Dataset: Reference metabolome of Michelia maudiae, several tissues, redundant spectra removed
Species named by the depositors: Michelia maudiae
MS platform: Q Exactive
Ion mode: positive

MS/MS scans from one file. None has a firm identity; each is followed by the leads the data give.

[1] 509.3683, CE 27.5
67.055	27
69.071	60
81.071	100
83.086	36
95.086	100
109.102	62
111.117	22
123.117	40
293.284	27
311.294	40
Assigned ions: 95.086 C7H11+, 81.071 C6H9+. Tentative composition C26H53O9+. Estimated probability 0.58.

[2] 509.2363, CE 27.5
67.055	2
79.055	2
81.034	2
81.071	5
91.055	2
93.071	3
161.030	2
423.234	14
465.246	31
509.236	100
Fragment formulas: 465.246 C23H38NaO8+, 423.234 C21H36NaO7+, 81.071 C6H9+. Tentative composition C24H38NaO10+. Estimated probability 0.55.

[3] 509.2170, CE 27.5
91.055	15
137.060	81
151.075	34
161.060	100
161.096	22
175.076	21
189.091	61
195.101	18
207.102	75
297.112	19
Fragment formulas: 207.102 C12H15O3+, 161.060 C10H9O2+, 137.060 C8H9O2+. Likely formula C29H32O8 ([M+H]+, ion C29H33O8+). Estimated probability 0.82.

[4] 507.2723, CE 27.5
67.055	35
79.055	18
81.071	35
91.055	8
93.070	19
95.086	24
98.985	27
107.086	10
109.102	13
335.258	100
Fragment formulas: 335.258 C21H35O3+, 81.071 C6H9+, 67.055 C5H7+. Probably LPG 18:3, C24H43O9P, as [M+H]+. Estimated probability 0.89.

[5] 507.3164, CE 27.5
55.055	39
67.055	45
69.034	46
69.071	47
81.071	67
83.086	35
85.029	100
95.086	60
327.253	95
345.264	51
Precursor loses C6H10O5 to 345.264, C6H12O6 to 327.253. Tentative composition C25H47O10+. Estimated probability 0.77.

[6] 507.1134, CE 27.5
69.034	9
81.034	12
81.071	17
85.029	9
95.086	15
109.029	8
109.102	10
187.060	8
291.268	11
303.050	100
Fragment formulas: 303.050 C15H11O7+, 95.086 C7H11+, 81.071 C6H9+. Likely Quercetin-3-O-glucosyl-6''-acetate, CC(=O)OCC1OC(Oc2c(-c3ccc(O)c(O)c3)oc3cc(O)cc(O)c3c2=O)C(O)C(O)C1O or a close isomer (C23H22O13, [M+H]+). Estimated probability 0.80.
Candidates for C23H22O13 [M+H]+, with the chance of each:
- Quercetin-3-O-glucosyl-6''-acetate, CC(=O)OCC1OC(Oc2c(-c3ccc(O)c(O)c3)oc3cc(O)cc(O)c3c2=O)C(O)C(O)C1O 0.80
- something else 0.20

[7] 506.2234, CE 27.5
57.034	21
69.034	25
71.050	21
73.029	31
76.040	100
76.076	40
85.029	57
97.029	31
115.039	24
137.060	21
Main product ions: 85.029 C4H5O2+, 73.029 C3H5O2+. Tentative composition C22H36NO12+. Estimated probability 0.65.

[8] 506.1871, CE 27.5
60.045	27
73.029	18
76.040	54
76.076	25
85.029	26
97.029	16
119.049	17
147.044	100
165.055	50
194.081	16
Fragments: 165.055 C9H9O3+, 147.044 C9H7O2+, 85.029 C4H5O2+, 76.076 C3H10NO+, 76.040 C2H6NO2+, 60.045 C2H6NO+. Likely formula C21H31NO13 ([M+H]+, ion C21H32NO13+). Estimated probability 0.88.

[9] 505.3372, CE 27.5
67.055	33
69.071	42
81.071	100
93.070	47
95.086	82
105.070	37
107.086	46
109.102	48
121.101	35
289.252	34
Candidate ion formulas, none certain: C26H49O9+ (score 0.73, explains 85%). If right, neutral C26H48O9, [M+H]+. Under C26H49O9+: peaks explained: 109.102 C8H13+, 95.086 C7H11+, 81.071 C6H9+. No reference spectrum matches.

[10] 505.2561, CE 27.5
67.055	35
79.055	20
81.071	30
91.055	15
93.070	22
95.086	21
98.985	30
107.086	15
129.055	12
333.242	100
Fragment formulas: 333.242 C21H33O3+, 67.055 C5H7+. Probably LPG 18:4, C24H41O9P, as [M+H]+. Estimated probability 0.83.

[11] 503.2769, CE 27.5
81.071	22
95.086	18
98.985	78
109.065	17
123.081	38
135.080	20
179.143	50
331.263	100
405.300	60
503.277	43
Precursor loses H3PO4 to 405.300. Tentative composition C25H44O8P+. Estimated probability 0.56.

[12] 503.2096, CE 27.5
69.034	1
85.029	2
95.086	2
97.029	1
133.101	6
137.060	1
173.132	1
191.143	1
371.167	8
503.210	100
Precursor loses C5H8O4 to 371.167. Low-mass fragments fit 173.132 C13H17+, 133.101 C10H13+, 95.086 C7H11+, 85.029 C4H5O2+, 69.034 C4H5O+. Candidate ion formulas, none certain: C27H35O7S+ (score 0.27, explains 96%). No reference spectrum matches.

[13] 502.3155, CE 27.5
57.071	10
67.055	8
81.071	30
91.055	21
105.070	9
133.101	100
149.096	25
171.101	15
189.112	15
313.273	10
[M+NH4]+ of C29H40O6; best candidate, uncertain: CCCc1ccc(C2OC(C(O)CO)C3OC(c4ccc(CCC)cc4)OC(CCC)C3O2)cc1. Estimated probability 0.57.
Candidates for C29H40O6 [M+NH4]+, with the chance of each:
- CCCc1ccc(C2OC(C(O)CO)C3OC(c4ccc(CCC)cc4)OC(CCC)C3O2)cc1 0.57
- something else 0.43

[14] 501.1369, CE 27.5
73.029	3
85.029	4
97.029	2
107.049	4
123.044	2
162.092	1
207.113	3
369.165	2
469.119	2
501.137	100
Low-mass fragments fit 123.044 C7H7O2+, 107.049 C7H7O+, 97.029 C5H5O2+, 85.029 C4H5O2+, 73.029 C3H5O2+. No confident formula. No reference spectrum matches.

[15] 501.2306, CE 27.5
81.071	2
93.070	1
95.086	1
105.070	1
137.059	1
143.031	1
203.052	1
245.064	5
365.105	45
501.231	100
Fragment formulas: 365.105 C12H22NaO11+, 245.064 C8H14NaO7+, 81.071 C6H9+. Likely formula C22H38O11 ([M+Na]+, ion C22H38NaO11+). Estimated probability 0.74.
